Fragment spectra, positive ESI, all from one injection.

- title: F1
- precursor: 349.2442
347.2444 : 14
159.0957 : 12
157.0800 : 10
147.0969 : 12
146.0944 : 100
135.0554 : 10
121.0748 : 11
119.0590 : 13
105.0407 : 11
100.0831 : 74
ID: No formula scored well. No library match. Eluted at 59 s.

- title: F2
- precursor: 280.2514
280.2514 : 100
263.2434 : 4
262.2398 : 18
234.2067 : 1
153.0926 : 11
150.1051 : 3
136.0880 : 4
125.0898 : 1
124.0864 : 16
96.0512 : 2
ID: Losses from the precursor: H2O to 262.2398. No formula scored well. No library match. Eluted at 40 s.

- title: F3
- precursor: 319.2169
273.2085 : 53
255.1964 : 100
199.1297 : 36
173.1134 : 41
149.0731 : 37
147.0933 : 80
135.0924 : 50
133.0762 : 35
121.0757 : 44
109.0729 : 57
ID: Fragments with one fitting formula: 133.0762 C8H9N2+, 121.0757 C7H9N2+. No formula scored well. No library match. Eluted at 79 s.

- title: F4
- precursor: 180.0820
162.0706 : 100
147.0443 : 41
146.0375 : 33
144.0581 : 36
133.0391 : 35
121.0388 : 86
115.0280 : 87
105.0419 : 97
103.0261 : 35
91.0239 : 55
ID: Losses from the precursor: H2O to 162.0706. No formula scored well. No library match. Eluted at 20 s.

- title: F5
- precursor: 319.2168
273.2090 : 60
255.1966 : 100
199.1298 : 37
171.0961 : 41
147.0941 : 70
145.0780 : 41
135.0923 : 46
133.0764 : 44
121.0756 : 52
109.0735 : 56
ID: Fragments with one fitting formula: 135.0923 C8H11N2+, 133.0764 C8H9N2+, 121.0756 C7H9N2+. No formula scored well. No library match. Eluted at 77 s.

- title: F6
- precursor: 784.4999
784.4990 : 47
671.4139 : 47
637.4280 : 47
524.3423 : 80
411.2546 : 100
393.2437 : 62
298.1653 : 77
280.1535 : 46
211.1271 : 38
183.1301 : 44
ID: No formula scored well. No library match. Eluted at 51 s.

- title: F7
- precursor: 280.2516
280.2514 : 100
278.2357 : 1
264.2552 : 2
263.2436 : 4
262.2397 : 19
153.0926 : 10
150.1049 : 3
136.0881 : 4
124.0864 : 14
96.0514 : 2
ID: Losses from the precursor: H2O to 262.2397. No formula scored well. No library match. Eluted at 39 s.

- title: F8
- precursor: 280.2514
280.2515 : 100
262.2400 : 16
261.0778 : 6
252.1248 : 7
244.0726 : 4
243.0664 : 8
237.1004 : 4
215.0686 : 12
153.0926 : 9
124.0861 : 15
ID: Losses from the precursor: H2O to 262.2400. No formula scored well. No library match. Eluted at 44 s.

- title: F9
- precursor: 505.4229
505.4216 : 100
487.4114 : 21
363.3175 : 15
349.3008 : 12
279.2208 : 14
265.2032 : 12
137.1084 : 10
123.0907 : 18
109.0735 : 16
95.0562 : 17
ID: Losses from the precursor: H2O to 487.4114. No formula scored well. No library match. Eluted at 92 s.

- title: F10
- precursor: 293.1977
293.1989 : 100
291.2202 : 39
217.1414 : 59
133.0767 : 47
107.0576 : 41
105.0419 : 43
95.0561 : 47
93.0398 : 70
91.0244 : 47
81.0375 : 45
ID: No formula scored well. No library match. Eluted at 90 s.

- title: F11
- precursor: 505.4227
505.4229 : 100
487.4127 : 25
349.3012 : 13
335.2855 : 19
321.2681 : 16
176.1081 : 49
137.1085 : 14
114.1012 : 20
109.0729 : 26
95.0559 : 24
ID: No formula scored well. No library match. Eluted at 87 s.

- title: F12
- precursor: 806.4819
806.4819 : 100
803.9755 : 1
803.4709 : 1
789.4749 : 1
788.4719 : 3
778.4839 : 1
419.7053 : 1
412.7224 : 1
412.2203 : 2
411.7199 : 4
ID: Losses from the precursor: H2O to 788.4719, CO to 778.4839. No formula scored well. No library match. Eluted at 50 s.

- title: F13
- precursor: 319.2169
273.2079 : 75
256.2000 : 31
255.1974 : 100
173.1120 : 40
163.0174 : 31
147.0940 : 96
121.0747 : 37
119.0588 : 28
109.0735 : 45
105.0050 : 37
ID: No formula scored well. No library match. Eluted at 76 s.

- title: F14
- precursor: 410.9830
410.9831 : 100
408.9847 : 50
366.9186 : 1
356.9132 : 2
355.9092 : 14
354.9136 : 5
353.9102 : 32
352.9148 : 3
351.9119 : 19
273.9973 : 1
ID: Reads as inorganic or metal-containing ion. Estimated probability 0.80. Eluted at 40 s.

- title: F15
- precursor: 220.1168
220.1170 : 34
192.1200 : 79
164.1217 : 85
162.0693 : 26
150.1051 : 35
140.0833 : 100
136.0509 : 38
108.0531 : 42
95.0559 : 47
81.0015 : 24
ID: No formula scored well. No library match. Eluted at 36 s.

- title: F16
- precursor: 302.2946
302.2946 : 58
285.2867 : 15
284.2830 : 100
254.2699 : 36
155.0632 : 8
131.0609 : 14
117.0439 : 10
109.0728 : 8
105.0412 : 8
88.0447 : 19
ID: Losses from the precursor: H2O to 284.2830. No formula scored well. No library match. Eluted at 56 s.

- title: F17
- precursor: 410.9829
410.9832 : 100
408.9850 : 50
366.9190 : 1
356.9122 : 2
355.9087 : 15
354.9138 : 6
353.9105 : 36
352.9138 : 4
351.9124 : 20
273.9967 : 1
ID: Reads as inorganic or metal-containing ion. Estimated probability 0.80. Eluted at 39 s.

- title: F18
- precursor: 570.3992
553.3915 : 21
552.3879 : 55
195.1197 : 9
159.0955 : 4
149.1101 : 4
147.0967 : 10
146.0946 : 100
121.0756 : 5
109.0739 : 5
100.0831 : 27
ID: Losses from the precursor: H2O to 552.3879. Fragments with one fitting formula: 121.0756 C7H9N2+. No formula scored well. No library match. Eluted at 73 s.

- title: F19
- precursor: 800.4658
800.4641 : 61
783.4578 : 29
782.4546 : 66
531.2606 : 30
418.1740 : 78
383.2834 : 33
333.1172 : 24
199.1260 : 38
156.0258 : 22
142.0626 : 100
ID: Losses from the precursor: H2O to 782.4546. No formula scored well. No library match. Eluted at 81 s.

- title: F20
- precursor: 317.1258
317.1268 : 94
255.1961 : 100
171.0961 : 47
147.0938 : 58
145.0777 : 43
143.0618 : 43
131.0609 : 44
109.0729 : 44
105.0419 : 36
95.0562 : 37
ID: Fragments with one fitting formula: 131.0609 C8H7N2+. No formula scored well. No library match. Eluted at 47 s.

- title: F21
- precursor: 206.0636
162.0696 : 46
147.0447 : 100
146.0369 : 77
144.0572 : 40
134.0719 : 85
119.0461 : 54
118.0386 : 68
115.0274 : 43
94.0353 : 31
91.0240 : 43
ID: No formula scored well. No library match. Eluted at 22 s.

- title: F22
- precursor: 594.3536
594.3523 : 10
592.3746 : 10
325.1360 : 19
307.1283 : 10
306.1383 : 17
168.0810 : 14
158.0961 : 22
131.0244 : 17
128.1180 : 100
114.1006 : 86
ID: Fragments with one fitting formula: 158.0961 C11H12N+, 128.1180 C6H14N3+. No formula scored well. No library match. Eluted at 84 s.

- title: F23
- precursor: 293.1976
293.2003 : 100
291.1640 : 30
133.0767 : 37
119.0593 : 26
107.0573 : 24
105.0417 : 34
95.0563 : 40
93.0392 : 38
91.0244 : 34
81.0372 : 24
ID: No formula scored well. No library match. Eluted at 86 s.

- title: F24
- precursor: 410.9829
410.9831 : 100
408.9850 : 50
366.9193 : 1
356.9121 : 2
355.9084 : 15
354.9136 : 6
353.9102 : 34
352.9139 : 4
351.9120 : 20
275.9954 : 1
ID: Reads as inorganic or metal-containing ion. Estimated probability 0.80. Eluted at 37 s.

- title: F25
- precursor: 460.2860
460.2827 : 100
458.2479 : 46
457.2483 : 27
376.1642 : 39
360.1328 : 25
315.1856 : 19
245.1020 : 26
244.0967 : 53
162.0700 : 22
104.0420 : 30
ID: No formula scored well. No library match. Eluted at 60 s.

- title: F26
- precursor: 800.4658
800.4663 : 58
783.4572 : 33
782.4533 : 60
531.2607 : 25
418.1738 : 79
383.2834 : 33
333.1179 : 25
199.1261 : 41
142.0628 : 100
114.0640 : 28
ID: Losses from the precursor: H2O to 782.4533. No formula scored well. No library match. Eluted at 85 s.

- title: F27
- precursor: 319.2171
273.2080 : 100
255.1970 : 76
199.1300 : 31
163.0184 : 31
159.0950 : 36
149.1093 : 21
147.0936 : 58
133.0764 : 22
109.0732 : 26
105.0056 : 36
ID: Fragments with one fitting formula: 133.0764 C8H9N2+. No formula scored well. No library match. Eluted at 74 s.

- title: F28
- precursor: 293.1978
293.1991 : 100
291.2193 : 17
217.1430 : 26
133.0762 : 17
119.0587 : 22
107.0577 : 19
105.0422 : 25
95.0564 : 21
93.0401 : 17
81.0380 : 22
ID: Fragments with one fitting formula: 133.0762 C8H9N2+. No formula scored well. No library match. Eluted at 88 s.

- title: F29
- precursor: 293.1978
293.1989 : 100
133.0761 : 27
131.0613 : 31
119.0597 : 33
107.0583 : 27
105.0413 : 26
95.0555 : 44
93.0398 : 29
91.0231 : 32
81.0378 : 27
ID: Fragments with one fitting formula: 133.0761 C8H9N2+. No formula scored well. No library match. Eluted at 86 s.

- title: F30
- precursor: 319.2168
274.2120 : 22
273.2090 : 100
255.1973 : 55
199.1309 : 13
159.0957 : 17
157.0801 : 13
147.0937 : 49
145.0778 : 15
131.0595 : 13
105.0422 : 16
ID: No formula scored well. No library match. Eluted at 68 s.

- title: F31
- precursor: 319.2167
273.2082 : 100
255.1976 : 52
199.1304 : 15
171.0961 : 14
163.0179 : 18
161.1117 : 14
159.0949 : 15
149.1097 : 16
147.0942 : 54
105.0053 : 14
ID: No formula scored well. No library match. Eluted at 71 s.

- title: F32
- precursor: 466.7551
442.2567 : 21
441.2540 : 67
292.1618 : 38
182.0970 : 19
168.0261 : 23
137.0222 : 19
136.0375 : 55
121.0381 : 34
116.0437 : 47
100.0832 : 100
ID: No formula scored well. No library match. Eluted at 74 s.

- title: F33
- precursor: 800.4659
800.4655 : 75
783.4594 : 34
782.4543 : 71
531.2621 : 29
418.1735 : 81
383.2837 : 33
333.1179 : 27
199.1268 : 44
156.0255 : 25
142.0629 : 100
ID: Losses from the precursor: H2O to 782.4543. No formula scored well. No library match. Eluted at 87 s.

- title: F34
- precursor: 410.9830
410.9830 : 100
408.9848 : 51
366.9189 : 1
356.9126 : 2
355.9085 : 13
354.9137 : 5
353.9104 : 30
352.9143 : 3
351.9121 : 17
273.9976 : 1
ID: Reads as inorganic or metal-containing ion. Estimated probability 0.80. Eluted at 34 s.

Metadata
Source: Moorena bouillonii
Mass spectrometer: impact HD
Material: cyanobacterial biomass
Extract: dichloromethane-methanol (2:1)
Setting: Guam
Shrimp association: nonshrimp
Latitude and longitude as deposited: 13.44 N, 144.64 E
Dataset: Moorena bouillonii extracts
MassIVE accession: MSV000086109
